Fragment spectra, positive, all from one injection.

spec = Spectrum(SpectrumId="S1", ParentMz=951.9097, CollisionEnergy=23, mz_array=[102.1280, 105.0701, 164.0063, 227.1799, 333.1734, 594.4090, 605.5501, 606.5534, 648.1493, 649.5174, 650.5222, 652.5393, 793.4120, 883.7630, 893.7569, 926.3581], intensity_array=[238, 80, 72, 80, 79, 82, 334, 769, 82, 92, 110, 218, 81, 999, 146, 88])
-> Unassigned. RT = 12.3 min

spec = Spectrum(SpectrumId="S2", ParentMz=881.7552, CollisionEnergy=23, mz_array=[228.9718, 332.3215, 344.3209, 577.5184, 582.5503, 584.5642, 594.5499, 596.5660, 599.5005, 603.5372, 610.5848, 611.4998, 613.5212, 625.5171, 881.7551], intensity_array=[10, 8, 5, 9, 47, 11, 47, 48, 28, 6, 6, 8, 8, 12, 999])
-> Best ion formula, uncertain: C55H102NaO6+. RT = 12.4 min

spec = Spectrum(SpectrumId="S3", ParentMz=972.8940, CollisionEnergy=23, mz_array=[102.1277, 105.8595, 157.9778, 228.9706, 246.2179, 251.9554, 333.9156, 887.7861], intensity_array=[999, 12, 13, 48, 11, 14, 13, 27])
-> Composition C62H118NO6+; not identified further. A better scan would help confirm this. Confidence 0.91. RT = 12.3 min

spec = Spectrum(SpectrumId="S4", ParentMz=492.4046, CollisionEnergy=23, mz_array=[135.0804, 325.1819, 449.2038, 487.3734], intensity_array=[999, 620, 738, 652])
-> Best ion formula, uncertain: C30H54NO4+. Much of the strong signal is not assigned to this ion. RT = 12.6 min

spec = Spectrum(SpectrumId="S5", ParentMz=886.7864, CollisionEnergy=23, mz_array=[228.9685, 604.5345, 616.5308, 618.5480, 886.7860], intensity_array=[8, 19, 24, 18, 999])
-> Composition C56H104NO6+; not identified further. A better scan would help confirm this. RT = 12.3 min

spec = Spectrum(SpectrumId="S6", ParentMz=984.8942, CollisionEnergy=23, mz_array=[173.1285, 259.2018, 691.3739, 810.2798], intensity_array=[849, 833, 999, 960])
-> Best ion formula, uncertain: C63H118NO6+. Much of the strong signal is not assigned to this ion. RT = 12.4 min

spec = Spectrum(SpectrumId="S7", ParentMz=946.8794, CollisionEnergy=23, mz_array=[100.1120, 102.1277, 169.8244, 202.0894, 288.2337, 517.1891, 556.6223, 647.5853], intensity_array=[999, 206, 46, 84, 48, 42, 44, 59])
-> Best ion formula, uncertain: C60H116NO6+. Class: Glycerolipids. Confidence 0.74. RT = 12.5 min

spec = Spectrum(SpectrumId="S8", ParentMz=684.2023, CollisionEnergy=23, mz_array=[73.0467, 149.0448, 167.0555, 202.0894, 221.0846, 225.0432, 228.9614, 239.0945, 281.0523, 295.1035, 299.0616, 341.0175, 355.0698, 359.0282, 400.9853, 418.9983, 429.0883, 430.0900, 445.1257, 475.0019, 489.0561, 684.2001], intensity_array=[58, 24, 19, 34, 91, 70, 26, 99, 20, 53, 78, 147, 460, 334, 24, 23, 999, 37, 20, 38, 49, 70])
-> Likely siloxane background ion. Confidence 0.95. RT = 12.6 min

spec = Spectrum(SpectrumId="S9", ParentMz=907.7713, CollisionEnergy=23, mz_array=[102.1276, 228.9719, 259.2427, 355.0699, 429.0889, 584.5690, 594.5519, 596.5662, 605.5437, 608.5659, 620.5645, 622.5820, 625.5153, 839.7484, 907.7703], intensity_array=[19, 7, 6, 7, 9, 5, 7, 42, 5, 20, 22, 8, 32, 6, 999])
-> Composition C57H104NaO6+; not identified further. This ion alone may not settle the call. RT = 12.5 min

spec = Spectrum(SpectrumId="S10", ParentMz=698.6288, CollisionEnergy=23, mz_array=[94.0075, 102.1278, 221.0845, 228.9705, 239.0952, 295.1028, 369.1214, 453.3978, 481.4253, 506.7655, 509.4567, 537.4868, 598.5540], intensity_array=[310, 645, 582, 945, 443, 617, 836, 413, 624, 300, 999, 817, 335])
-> Composition C42H84NO6+; not identified further. RT = 12.5 min

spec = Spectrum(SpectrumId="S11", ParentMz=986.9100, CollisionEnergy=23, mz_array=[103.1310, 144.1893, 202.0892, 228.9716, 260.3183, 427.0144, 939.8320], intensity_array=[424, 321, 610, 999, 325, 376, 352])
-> Best ion formula, uncertain: C63H120NO6+. Much of the strong signal is not assigned to this ion. RT = 12.6 min

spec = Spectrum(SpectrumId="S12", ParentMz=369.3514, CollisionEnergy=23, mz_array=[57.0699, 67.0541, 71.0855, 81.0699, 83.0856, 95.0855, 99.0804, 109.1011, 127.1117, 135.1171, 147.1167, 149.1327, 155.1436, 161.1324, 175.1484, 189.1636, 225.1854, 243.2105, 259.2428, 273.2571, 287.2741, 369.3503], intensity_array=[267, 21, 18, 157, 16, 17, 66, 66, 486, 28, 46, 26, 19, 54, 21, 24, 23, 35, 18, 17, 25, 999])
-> Composition C27H45+; not identified further. A better scan would help confirm this. RT = 12.4 min

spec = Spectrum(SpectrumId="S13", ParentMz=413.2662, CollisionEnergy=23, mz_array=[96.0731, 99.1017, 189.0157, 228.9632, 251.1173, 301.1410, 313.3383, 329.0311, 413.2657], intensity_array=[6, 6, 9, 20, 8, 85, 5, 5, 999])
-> Tentatively Dioctyl Phthalate, CCCCCCCCOC(=O)c1ccccc1C(=O)OCCCCCCCC or a related isomer (C24H38O4, [M+Na]+). Class: Benzene and substituted derivatives. Confidence 0.61. RT = 12.4 min.
Possible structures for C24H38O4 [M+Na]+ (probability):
- Dioctyl Phthalate, CCCCCCCCOC(=O)c1ccccc1C(=O)OCCCCCCCC (61%)
- Diisooctyl phthalate, CC(C)CCCCCOC(=O)c1ccccc1C(=O)OCCCCCC(C)C (10%)
- other (29%)
Peak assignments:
- 189.0157: C8H6NaO4+
- 301.1410: C16H22NaO4+ (C8H16 lost)
- 413.2657: precursor

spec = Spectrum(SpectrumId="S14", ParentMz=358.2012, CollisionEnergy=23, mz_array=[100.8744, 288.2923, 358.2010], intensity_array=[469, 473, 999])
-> Best ion formula, uncertain: C21H28NO4+. A better scan would help confirm this. RT = 12.4 min

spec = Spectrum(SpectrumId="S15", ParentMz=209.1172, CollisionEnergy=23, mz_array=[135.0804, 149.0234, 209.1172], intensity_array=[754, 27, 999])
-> Likely formula C12H16O3 ([M+H]+, ion C12H17O3+). Confidence 0.84. RT = 12.4 min.
Peak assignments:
- 135.0804: C9H11O+ (C3H6O2 lost)
- 209.1172: precursor

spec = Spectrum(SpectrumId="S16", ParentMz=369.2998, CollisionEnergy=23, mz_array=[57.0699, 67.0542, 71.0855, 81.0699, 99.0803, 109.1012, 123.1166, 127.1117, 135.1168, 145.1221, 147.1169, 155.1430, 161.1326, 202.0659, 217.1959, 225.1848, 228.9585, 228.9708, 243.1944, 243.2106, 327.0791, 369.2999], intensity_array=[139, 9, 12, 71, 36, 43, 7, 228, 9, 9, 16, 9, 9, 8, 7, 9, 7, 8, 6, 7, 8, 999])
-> Best ion formula, uncertain: C22H41O4+. RT = 12.6 min.
Peak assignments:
- 57.0699: C4H9+
- 67.0542: C5H7+
- 71.0855: C5H11+
- 81.0699: C6H9+
- 99.0803: C6H11O+
- 109.1012: C8H13+
- 127.1117: C8H15O+
- 147.1169: C11H15+
- 161.1326: C12H17+
- 225.1848: C14H25O2+ (C8H16O2 lost)
- 369.2999: precursor

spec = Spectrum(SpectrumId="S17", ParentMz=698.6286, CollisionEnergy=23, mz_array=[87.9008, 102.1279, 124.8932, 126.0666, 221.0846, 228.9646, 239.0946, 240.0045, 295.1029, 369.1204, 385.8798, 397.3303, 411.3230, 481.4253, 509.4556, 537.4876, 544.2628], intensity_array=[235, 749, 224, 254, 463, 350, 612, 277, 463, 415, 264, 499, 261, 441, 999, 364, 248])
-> Composition C42H84NO6+; not identified further. RT = 12.3 min

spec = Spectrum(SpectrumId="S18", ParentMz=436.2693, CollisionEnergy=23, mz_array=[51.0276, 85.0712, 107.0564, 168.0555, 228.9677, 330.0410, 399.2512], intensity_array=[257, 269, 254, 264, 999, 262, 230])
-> Best ion formula, uncertain: C24H38NO6+. A better scan would help confirm this. Much of the strong signal is not assigned to this ion. RT = 12.4 min

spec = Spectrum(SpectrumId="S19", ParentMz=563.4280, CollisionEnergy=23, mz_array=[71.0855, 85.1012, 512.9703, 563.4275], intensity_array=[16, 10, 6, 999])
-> Best ion formula, uncertain: C32H60NaO6+. RT = 12.5 min.
Peak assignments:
- 71.0855: C5H11+
- 85.1012: C6H13+
- 563.4275: precursor

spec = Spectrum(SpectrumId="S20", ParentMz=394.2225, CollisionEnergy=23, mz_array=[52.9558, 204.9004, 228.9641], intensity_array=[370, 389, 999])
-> Best ion formula, uncertain: C21H32NO6+. A better scan would help confirm this. RT = 12.5 min

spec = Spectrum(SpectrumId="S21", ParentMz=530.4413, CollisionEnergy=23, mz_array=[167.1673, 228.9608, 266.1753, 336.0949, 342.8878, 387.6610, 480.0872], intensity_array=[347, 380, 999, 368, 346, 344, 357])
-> Best ion formula, uncertain: C30H60NO6+. A better scan would help confirm this. Much of the strong signal is not assigned to this ion. RT = 12.4 min

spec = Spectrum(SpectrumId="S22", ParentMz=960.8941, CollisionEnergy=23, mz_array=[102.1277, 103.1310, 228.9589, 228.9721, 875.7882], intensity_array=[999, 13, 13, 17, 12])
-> Best ion formula, uncertain: C61H118NO6+. Confidence 0.72. RT = 12.4 min

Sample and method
Organism or sample type: Homo sapiens
MS platform: Thermo Orbitrap Exploris 240
Material: cultured fibroblast cells
Strain: HFF-hTERT fibroblasts
Time: 72 hours post infection
Treatment: mock infection
Sample: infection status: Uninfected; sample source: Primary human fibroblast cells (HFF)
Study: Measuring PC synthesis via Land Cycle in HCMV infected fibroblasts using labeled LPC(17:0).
